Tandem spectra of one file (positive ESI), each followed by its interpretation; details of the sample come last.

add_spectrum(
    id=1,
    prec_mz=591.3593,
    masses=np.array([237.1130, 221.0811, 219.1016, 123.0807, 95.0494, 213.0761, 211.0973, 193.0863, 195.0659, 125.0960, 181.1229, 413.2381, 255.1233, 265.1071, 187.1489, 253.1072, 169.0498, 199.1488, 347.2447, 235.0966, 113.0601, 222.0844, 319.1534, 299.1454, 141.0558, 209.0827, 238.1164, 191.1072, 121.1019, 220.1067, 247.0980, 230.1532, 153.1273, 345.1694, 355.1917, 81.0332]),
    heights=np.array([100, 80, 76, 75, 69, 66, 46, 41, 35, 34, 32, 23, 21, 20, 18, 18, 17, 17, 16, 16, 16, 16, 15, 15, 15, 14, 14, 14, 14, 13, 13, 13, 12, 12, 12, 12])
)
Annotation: Candidate ion formulas, none certain: C33H51O9+ 0.28. Small ions: 121.1019 C9H13+. tR 1437 s.

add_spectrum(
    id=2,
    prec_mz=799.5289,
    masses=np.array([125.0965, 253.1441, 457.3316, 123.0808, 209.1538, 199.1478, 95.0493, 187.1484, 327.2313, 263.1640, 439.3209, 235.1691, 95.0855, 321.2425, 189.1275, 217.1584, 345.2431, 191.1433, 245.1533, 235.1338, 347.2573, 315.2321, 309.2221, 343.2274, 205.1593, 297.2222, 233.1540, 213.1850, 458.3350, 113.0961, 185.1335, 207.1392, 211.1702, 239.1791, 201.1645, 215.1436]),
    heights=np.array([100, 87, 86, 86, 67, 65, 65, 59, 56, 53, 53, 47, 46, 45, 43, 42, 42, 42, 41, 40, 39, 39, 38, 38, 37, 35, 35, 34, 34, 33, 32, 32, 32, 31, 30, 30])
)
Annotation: Small ions: 95.0855 C7H11+. tR 1437 s.

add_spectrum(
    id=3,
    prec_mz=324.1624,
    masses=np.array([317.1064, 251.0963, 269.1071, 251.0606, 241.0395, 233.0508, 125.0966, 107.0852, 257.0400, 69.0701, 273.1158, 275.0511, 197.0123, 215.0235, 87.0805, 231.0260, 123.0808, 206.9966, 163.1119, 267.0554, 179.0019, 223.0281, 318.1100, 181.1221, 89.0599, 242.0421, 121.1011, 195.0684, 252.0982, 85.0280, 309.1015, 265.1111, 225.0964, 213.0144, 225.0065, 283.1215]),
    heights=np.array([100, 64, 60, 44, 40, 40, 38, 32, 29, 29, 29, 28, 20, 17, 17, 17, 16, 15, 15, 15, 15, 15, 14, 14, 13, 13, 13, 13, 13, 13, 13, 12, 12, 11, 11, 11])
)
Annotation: Small ions: 121.1011 C9H13+, 107.0852 C8H11+, 89.0599 C4H9O2+, 85.0280 C4H5O2+, 69.0701 C5H9+. tR 1443 s.

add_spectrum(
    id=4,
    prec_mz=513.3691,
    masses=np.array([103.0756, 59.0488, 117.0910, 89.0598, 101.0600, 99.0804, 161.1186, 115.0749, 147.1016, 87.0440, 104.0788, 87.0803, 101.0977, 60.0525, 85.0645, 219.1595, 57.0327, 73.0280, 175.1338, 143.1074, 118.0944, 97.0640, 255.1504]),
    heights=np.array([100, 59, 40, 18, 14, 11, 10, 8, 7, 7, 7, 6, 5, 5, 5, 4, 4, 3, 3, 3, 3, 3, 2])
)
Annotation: Best ion formula, uncertain: C25H53O10+. This ion alone may not settle the call. tR 1449 s.
Fragment ions: 59.0488: C3H7O+; 85.0645: C5H9O+; 87.0440: C4H7O2+; 87.0803: C5H11O+; 89.0598: C4H9O2+; 99.0804: C6H11O+; 101.0600: C5H9O2+; 103.0756: C5H11O2+; 115.0749: C6H11O2+; 117.0910: C6H13O2+; 147.1016: C7H15O3+; 219.1595: C11H23O4+

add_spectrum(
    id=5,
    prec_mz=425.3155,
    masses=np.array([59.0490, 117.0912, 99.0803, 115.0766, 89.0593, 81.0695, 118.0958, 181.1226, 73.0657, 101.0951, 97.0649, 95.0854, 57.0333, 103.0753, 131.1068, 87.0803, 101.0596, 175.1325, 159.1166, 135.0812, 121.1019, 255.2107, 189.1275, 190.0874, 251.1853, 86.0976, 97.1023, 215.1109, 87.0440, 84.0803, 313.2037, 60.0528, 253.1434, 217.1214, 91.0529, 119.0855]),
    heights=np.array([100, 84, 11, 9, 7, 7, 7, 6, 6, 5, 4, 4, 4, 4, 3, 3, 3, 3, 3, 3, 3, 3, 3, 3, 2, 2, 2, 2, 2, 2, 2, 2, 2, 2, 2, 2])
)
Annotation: [M+H]+ of C21H44O8, probably PPG (7), CC(O)COC(C)COC(C)COC(C)COC(C)COC(C)COC(C)CO. Class: Organooxygen compounds. tR 1452 s.
Fragment ions: 57.0333: C3H5O+; 59.0490: C3H7O+; 73.0657: C4H9O+; 81.0695: C6H9+; 89.0593: C4H9O2+ (*COC(C)CO); 95.0854: C7H11+; 97.0649: C6H9O+; 99.0803: C6H11O+; 101.0951: C6H13O+; 103.0753: C5H11O2+ (*C(C)OCC(C)O); 117.0912: C6H13O2+; 181.1226: C11H17O2+
Possible structures for C21H44O8 [M+H]+ (probability): PPG (7), CC(O)COC(C)COC(C)COC(C)COC(C)COC(C)COC(C)CO, p=0.86; something else, p=0.14

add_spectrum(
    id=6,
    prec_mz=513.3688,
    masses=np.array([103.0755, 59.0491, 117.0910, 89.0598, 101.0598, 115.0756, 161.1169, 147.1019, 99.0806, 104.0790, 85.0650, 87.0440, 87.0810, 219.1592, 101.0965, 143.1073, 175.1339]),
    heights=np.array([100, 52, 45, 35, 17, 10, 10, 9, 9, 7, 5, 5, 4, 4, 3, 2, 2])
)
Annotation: Candidate ion formulas, none certain: C25H53O10+ 0.18. Small ions: 89.0598 C4H9O2+, 59.0491 C3H7O+. tR 1453 s.

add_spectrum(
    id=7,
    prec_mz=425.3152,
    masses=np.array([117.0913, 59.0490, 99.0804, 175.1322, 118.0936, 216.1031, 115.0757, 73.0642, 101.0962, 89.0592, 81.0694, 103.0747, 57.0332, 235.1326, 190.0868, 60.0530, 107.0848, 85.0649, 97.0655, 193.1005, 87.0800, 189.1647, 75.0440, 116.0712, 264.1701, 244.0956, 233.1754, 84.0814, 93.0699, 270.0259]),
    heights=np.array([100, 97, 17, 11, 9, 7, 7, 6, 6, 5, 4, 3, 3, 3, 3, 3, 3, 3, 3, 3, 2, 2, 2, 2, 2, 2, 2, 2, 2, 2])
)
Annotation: [M+H]+ of C21H44O8, probably PPG (7), CC(O)COC(C)COC(C)COC(C)COC(C)COC(C)COC(C)CO. Class: Organooxygen compounds. tR 1454 s.
Fragment ions: 59.0490: C3H7O+; 73.0642: C4H9O+; 81.0694: C6H9+; 89.0592: C4H9O2+ (*COC(C)CO); 99.0804: C6H11O+; 101.0962: C6H13O+; 115.0757: C6H11O2+; 117.0913: C6H13O2+; 175.1322: C9H19O3+
Possible structures for C21H44O8 [M+H]+ (probability): PPG (7), CC(O)COC(C)COC(C)COC(C)COC(C)COC(C)COC(C)CO, p=0.87; something else, p=0.13

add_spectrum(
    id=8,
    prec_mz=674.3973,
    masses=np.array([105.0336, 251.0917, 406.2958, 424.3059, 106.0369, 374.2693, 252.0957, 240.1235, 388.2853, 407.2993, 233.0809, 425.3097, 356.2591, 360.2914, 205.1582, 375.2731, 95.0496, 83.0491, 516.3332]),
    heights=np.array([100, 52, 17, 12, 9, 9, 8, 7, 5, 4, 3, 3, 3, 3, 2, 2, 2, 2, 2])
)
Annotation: Best ion formula, uncertain: C37H56NO10+. tR 1460 s.
Fragment ions: 105.0336: C7H5O+; 240.1235: C12H18NO4+; 251.0917: C13H15O5+; 374.2693: C23H36NO3+; 388.2853: C24H38NO3+; 406.2958: C24H40NO4+; 424.3059: C24H42NO5+

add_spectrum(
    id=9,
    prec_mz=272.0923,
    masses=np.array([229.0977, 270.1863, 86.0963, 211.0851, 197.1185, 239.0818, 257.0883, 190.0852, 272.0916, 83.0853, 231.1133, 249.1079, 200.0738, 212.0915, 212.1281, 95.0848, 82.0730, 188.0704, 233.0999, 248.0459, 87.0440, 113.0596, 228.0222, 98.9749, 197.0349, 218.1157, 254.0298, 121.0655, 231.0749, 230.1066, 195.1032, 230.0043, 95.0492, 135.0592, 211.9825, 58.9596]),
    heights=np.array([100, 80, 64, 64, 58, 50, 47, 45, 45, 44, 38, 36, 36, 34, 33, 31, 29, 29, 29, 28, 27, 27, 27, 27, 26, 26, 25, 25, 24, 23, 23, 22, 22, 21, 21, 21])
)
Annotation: The ion is C13H15NNaO4+. This ion alone may not settle the call. Much of the strong signal is not assigned to this ion. tR 1463 s.

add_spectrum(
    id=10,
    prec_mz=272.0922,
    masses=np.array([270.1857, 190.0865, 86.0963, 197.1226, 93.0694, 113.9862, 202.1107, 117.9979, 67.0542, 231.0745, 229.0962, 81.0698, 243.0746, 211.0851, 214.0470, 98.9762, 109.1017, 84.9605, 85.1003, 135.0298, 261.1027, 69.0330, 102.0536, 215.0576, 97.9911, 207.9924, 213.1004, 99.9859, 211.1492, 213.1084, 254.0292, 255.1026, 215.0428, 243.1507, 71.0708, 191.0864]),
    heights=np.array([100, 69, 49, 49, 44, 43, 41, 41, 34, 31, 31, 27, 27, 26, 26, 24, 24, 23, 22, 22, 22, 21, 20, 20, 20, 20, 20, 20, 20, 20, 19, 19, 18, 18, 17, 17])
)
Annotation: The ion is C13H15NNaO4+. This ion alone may not settle the call. Much of the strong signal is not assigned to this ion. tR 1464 s.

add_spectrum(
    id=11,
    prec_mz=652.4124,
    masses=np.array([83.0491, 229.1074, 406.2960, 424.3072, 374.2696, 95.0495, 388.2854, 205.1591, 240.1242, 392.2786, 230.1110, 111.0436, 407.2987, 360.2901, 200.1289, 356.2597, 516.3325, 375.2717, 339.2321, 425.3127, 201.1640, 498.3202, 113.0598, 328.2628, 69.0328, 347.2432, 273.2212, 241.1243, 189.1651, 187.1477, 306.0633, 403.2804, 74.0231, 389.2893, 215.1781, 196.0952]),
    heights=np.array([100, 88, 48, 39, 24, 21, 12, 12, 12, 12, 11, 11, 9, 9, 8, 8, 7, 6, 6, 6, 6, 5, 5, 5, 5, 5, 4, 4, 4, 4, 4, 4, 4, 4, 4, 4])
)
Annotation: Candidate ion formulas, none certain: C35H58NO10+ 0.24. tR 1465 s.

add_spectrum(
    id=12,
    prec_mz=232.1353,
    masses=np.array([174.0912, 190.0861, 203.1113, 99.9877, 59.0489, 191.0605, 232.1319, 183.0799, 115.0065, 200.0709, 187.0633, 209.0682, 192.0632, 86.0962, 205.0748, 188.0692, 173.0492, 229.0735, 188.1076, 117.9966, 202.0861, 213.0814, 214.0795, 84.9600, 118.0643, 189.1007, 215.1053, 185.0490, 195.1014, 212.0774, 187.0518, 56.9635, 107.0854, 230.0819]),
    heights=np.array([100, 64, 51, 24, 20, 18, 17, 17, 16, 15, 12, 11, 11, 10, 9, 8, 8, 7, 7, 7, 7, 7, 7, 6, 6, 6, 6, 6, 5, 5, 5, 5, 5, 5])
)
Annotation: Best ion formula, uncertain: C14H18NO2+. tR 1468 s.
Fragment ions: 59.0489: C3H7O+; 86.0962: C5H12N+; 107.0854: C8H11+; 118.0643: C8H8N+; 174.0912: C11H12NO+ (C3H6O lost); 183.0799: C13H11O+ (CH7NO lost); 188.1076: C12H14NO+ (C2H4O lost); 190.0861: C11H12NO2+ (C3H6 lost); 202.0861: C12H12NO2+ (C2H6 lost); 215.1053: C14H15O2+ (NH3 lost); 232.1319: precursor

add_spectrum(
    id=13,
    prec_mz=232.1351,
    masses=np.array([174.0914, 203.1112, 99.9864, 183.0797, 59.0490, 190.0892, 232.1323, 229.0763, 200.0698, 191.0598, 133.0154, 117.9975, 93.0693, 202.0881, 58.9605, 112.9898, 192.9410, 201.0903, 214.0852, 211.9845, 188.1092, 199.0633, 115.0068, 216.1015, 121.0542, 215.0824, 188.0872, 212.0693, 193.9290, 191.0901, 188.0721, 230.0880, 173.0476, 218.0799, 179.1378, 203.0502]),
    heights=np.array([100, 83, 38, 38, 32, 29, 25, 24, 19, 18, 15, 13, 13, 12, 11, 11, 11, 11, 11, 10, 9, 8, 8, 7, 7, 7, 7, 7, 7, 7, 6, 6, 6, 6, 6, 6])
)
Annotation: Best ion formula, uncertain: C14H18NO2+. tR 1470 s.

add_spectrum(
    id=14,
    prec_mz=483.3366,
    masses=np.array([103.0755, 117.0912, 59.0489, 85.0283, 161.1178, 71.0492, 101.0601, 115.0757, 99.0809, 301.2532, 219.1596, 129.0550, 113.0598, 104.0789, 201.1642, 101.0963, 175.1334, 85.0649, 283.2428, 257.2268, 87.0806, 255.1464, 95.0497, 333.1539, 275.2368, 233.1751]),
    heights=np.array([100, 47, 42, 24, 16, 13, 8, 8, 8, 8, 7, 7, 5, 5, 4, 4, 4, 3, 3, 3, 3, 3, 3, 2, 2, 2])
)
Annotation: Candidate ion formulas, none certain: C27H47O7+ 0.60. Top candidate: [M+H]+ of C27H46O7. Assuming C27H47O7+: fragments: 301.2532 C21H33O+, 219.1596 C11H23O4+, 161.1178 C8H17O3+, 129.0550 C6H9O3+, 117.0912 C6H13O2+, 115.0757 C6H11O2+, 113.0598 C6H9O2+, 103.0755 C5H11O2+, 101.0601 C5H9O2+, 99.0809 C6H11O+, 85.0283 C4H5O2+, 71.0492 C4H7O+, 59.0489 C3H7O+. tR 1472 s.

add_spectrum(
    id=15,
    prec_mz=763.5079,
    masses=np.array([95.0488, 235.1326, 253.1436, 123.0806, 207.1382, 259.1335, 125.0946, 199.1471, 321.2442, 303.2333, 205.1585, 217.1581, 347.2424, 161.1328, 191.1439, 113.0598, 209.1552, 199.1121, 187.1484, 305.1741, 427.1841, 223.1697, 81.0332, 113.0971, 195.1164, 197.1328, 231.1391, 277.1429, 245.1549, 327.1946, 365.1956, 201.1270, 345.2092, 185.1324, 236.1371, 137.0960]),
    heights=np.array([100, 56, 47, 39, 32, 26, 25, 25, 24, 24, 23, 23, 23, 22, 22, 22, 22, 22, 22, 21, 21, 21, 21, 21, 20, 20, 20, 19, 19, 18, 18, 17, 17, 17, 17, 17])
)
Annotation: Small ions: 161.1328 C12H17+, 113.0971 C7H13O+. tR 1473 s.

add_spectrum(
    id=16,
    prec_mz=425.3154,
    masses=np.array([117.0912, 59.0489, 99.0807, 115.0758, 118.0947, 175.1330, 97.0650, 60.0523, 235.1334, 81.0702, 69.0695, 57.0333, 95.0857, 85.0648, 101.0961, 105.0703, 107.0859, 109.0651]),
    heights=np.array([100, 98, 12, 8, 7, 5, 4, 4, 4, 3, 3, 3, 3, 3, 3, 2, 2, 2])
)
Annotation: [M+H]+ of C21H44O8, probably PPG (7), CC(O)COC(C)COC(C)COC(C)COC(C)COC(C)COC(C)CO. Class: Organooxygen compounds. tR 1474 s.
Fragment ions: 59.0489: C3H7O+; 99.0807: C6H11O+; 115.0758: C6H11O2+; 117.0912: C6H13O2+; 175.1330: C9H19O3+
Possible structures for C21H44O8 [M+H]+ (probability): PPG (7), CC(O)COC(C)COC(C)COC(C)COC(C)COC(C)COC(C)CO, p=0.88; something else, p=0.12

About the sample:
Sample origin: Nocardia
Mass spectrometer: maXis
Preparation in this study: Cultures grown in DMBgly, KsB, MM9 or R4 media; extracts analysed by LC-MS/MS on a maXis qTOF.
Strain: IFM0406
Medium: MM9
Data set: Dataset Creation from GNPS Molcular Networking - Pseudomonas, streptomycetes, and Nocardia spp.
